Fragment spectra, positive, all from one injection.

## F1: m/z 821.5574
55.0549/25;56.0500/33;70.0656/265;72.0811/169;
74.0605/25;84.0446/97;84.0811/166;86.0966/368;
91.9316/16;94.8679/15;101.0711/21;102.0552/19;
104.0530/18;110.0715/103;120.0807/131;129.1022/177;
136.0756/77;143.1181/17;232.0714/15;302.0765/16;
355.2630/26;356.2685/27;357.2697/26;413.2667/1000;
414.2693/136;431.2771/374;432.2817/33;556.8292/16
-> Small ions: 120.0807 C8H10N+, 110.0715 C5H8N3+, 86.0966 C5H12N+, 84.0811 C5H10N+, 84.0446 C4H6NO+, 72.0811 C4H10N+, 70.0656 C4H8N+. Commonly read as 86.0966 (leucine or isoleucine immonium), 84.0811 (lysine or pipecolate immonium), 70.0656 (proline immonium), though other structures fit. It comes off at 5.3 min.

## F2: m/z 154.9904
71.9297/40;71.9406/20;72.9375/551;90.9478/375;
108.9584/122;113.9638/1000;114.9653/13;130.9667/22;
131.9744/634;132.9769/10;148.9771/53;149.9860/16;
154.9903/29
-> Likely inorganic or metal-containing ion. It comes off at 5.4 min.

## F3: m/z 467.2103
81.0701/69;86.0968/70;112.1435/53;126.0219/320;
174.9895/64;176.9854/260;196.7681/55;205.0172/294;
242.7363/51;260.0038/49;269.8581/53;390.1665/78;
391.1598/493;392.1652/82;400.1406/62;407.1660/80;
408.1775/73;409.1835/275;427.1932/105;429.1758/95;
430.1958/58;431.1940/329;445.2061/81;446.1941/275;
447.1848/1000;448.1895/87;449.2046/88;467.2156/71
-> Small ions: 86.0968 C5H12N+, 81.0701 C6H9+. It comes off at 5.3 min.

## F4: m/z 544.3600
86.0968/28 = C5H12N+;188.0704/23 = C11H10NO2+;253.1954/90 = C19H25+;316.0714/24;
386.1855/27;404.1810/119;413.2683/105 = C24H38NaO4+;422.1930/52;
467.3585/28;468.1976/36;526.3507/41 = C30H49NNaO5+ loss of H2O;544.3610/1000 = precursor
-> Best ion formula, uncertain: C30H51NNaO6+. This scan alone may not settle the call. It comes off at 5.2 min.
Structure candidates for C30H51NO6 [M+Na]+, most likely first: Leucocholic acid, CC(C)CC(NC(=O)CCC(C)C1CCC2C3C(O)CC4CC(O)CCC4(C)C3CC(O)C12C)C(=O)O 0.08; Ile-CA, CCC(C)C(NC(=O)CCC(C)C1CCC2C3C(O)CC4CC(O)CCC4(C)C3CC(O)C12C)C(=O)O 0.06; something else 0.86

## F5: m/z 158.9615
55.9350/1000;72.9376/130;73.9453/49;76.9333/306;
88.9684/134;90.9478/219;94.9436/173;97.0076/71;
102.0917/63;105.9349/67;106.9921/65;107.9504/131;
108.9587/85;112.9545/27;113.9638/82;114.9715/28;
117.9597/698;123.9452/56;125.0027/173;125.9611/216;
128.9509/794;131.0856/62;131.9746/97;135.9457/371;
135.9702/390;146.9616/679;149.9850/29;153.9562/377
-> Likely inorganic or metal-containing ion. It comes off at 5.4 min.

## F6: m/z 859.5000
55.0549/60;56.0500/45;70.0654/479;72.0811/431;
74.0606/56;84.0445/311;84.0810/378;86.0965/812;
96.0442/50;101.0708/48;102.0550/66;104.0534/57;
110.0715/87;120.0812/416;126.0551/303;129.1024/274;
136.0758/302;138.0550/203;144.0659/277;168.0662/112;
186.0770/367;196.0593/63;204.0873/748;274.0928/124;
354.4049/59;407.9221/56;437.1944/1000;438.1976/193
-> Small ions: 168.0662 C8H10NO3+, 144.0659 C6H10NO3+, 138.0550 C7H8NO2+, 136.0758 C8H10NO+, 126.0551 C6H8NO2+, 120.0812 C8H10N+, 110.0715 C5H8N3+, 102.0550 C4H8NO2+, 86.0965 C5H12N+, 84.0810 C5H10N+, 84.0445 C4H6NO+, 74.0606 C3H8NO+, 72.0811 C4H10N+, 70.0654 C4H8N+, 55.0549 C4H7+. Commonly read as 136.0758 (tyrosine immonium), 120.0812 (phenylalanine immonium), 86.0965 (leucine or isoleucine immonium), though other structures fit. It comes off at 5.5 min.

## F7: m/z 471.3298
62.0605/5;86.0350/6;95.0857/6;115.0368/238 = C3H8NaO3+;
116.0402/6;180.8800/5;379.2828/66 = C21H40NaO4+ loss of C3H8O3;431.2782/72;
471.3311/1000 = precursor
-> Ion C24H48NaO7+, likely [M+Na]+ of C24H48O7; structure open. It comes off at 5.3 min.

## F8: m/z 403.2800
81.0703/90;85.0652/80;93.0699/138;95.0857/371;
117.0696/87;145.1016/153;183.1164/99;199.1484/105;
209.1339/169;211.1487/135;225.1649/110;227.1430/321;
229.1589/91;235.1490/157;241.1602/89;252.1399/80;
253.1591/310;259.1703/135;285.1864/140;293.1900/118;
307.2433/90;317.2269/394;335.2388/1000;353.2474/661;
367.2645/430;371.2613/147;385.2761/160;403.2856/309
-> Small ions: 145.1016 C11H13+, 117.0696 C9H9+, 95.0857 C7H11+, 93.0699 C7H9+, 85.0652 C5H9O+, 81.0703 C6H9+. It comes off at 5.3 min.

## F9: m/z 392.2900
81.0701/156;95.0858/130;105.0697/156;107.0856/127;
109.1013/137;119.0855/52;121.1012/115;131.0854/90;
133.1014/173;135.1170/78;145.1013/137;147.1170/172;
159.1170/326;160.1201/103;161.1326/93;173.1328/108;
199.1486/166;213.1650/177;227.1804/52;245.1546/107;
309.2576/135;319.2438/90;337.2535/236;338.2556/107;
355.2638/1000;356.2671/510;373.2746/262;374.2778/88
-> Small ions: 173.1328 C13H17+, 161.1326 C12H17+, 159.1170 C12H15+, 147.1170 C11H15+, 145.1013 C11H13+, 135.1170 C10H15+, 133.1014 C10H13+, 131.0854 C10H11+, 121.1012 C9H13+, 119.0855 C9H11+, 109.1013 C8H13+, 107.0856 C8H11+, 105.0697 C8H9+, 95.0858 C7H11+, 81.0701 C6H9+. It comes off at 5.2 min.

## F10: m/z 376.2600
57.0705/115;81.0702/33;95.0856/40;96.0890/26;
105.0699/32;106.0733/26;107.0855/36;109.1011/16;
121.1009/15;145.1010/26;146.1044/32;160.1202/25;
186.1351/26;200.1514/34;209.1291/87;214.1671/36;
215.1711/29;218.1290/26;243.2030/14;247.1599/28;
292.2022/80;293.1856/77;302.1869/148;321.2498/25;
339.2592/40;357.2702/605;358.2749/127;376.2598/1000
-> Best ion formula, uncertain: C21H34N3O3+. It comes off at 5.3 min.

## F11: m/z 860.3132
55.0547/46 = C4H7+;56.0499/58 = C3H6N+;60.0449/82 = C2H6NO+;70.0656/506 = C4H8N+;
72.0811/316 = C4H10N+;74.0605/75 = C3H8NO+;84.0446/299 = C4H6NO+;84.0810/265 = C5H10N+;
86.0967/643 = C5H12N+;98.0601/45 = C5H8NO+;101.0709/44 = C4H9N2O+;102.0552/68 = C4H8NO2+;
110.0714/94 = C5H8N3+;120.0810/278 = C8H10N+;126.0553/453 = C6H8NO2+;129.1025/270;
136.0760/88 = C8H10NO+;138.0553/363 = C7H8NO2+;144.0659/386 = C6H10NO3+;159.0918/70 = C10H11N2+;
168.0654/160 = C8H10NO3+;186.0762/447 = C8H12NO4+;204.0871/1000 = C8H14NO5+;274.0935/191 = C11H16NO7+;
292.1043/93 = C11H18NO8+;293.2689/44;437.1942/517 = C21H29N2O8+;438.1972/163
-> Ion C33H54N3O23+, likely [M+H-H2O]+ of C33H55N3O24; structure open. Likely class: Organooxygen compounds. This scan alone may not settle the call. It comes off at 5.5 min.

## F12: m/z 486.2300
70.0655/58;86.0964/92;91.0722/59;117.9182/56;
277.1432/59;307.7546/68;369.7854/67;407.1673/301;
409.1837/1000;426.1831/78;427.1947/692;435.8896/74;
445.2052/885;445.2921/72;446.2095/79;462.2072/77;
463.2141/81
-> Small ions: 86.0964 C5H12N+, 70.0655 C4H8N+. Candidate ion formulas, none certain: C18H36N3O12+, score 0.22. It comes off at 5.4 min.

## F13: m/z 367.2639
81.0701/84 = C6H9+;83.0858/149 = C6H11+;95.0856/214 = C7H11+;115.0753/156 = C6H11O2+;
123.0807/137 = C8H11O+;138.0551/159;143.0856/294 = C11H11+;145.1014/143 = C11H13+;
157.1015/163 = C12H13+;169.1014/142 = C13H13+;183.1174/142 = C14H15+;209.1328/178 = C16H17+;
223.1488/146 = C17H19+;225.1639/293 = C17H21+;227.1429/148 = C16H19O+;235.1483/883 = C18H19+;
249.1648/196 = C19H21+;253.1591/1000 = C18H21O+;259.1704/127 = C17H23O2+;261.1635/82;
267.1749/179 = C19H23O+;279.1755/76 = C20H23O+ loss of C5H12O;285.1852/352 = C19H25O2+ loss of C6H10;299.2021/138 = C20H27O2+ loss of C5H8;
311.2022/246 = C21H27O2+ loss of C4H8;317.2260/566 = C24H29+ loss of CH6O2;335.2378/787 = C24H31O+ loss of CH4O;345.1740/76
-> Ion C25H35O2+, likely [M+H-2H2O]+ of C25H38O4; structure open. Likely class: Steroids and steroid derivatives. It comes off at 5.3 min.

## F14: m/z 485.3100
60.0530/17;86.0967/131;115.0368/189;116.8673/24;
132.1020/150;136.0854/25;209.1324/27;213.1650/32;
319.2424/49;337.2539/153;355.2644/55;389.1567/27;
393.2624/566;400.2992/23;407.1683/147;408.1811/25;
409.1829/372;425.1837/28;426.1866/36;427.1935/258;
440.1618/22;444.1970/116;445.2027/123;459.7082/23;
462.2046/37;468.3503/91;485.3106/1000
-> Small ions: 132.1020 C6H14NO2+, 86.0967 C5H12N+. Commonly read as 86.0967 (leucine or isoleucine immonium), though other structures fit. It comes off at 5.2 min.

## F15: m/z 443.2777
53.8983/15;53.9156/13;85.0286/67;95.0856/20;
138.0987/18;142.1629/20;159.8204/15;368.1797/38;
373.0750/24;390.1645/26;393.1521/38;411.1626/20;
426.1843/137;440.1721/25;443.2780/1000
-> Small ions: 95.0856 C7H11+, 85.0286 C4H5O2+. It comes off at 5.3 min.

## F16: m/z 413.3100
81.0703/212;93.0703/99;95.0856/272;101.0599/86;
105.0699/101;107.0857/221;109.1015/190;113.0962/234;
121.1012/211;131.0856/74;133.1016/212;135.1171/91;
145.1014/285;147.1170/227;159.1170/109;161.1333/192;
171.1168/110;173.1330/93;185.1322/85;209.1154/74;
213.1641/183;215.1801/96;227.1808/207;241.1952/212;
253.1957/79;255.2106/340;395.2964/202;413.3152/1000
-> Small ions: 173.1330 C13H17+, 171.1168 C13H15+, 161.1333 C12H17+, 159.1170 C12H15+, 147.1170 C11H15+, 145.1014 C11H13+, 135.1171 C10H15+, 133.1016 C10H13+, 131.0856 C10H11+, 121.1012 C9H13+, 113.0962 C7H13O+, 109.1015 C8H13+, 107.0857 C8H11+, 105.0699 C8H9+, 101.0599 C5H9O2+, 95.0856 C7H11+, 93.0703 C7H9+, 81.0703 C6H9+. Candidate ion formulas, none certain: C24H45O3S+, score 0.10. It comes off at 5.3 min.

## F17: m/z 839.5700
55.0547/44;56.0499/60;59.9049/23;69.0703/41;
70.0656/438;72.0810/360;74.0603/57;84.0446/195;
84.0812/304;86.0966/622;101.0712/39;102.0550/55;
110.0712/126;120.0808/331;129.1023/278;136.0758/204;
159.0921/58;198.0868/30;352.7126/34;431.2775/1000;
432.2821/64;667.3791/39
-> Small ions: 159.0921 C10H11N2+, 136.0758 C8H10NO+, 120.0808 C8H10N+, 110.0712 C5H8N3+, 102.0550 C4H8NO2+, 86.0966 C5H12N+, 84.0812 C5H10N+, 84.0446 C4H6NO+, 74.0603 C3H8NO+, 72.0810 C4H10N+, 70.0656 C4H8N+, 56.0499 C3H6N+. Commonly read as 136.0758 (tyrosine immonium), 120.0808 (phenylalanine immonium), 86.0966 (leucine or isoleucine immonium), though other structures fit. It comes off at 5.4 min.

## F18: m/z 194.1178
50.0703/7;58.0657/163 = C3H8N+;69.0703/8;95.0493/77 = C6H7O+ loss of C5H9NO;
107.0488/30 = C7H7O+ loss of C4H9NO;113.9639/16;129.9787/11;130.9668/18;
135.0442/582 = C8H7O2+ loss of C3H9N;136.0480/19;148.9770/53;149.0596/16;
167.0707/71;170.9150/12;188.9245/62;194.1178/1000 = precursor
-> [M]+ of C11H16NO2; best candidate, uncertain: (4-carboxyphenyl)methyl-trimethylazanium, C[N+](C)(C)Cc1ccc(C(=O)O)cc1. It comes off at 5.4 min.
Structure candidates for C11H16NO2 [M]+, most likely first: (4-carboxyphenyl)methyl-trimethylazanium, C[N+](C)(C)Cc1ccc(C(=O)O)cc1 0.55; (3-carboxyphenyl)methyl-trimethylazanium, C[N+](C)(C)Cc1cccc(C(=O)O)c1 0.06; something else 0.39

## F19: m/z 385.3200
52.0265/26;64.0380/32;70.0655/284 = C4H8N+;72.0810/32 = C4H10N+;
88.0758/33 = C4H10NO+;112.0869/48 = C5H10N3+;114.1020/34 = C5H12N3+;115.0870/56 = C5H11N2O+;
116.0708/172 = C5H10NO2+;158.0926/333 = C6H12N3O2+;175.1190/189 = C6H15N4O2+;323.2372/36;
325.2869/42 = C19H37N2O2+ loss of CH4N2O;326.2715/69;367.2659/59;368.2940/51;
382.8444/40;385.3180/1000 = precursor
-> [M+H]+ of C20H40N4O3; a weak lead is C14:0 N-Acyl Arginine, CCCCCCCCCCCCCC(=O)NC(CCCN=C(N)N)C(=O)O or something close to it. It comes off at 5.4 min.

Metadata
Sample origin: Mus musculus
Mass spectrometer: Q Exactive
Method: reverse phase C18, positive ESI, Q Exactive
Extract: methanol-water (1:1)
Data set: ABX 3D Mouse Plates 1-16
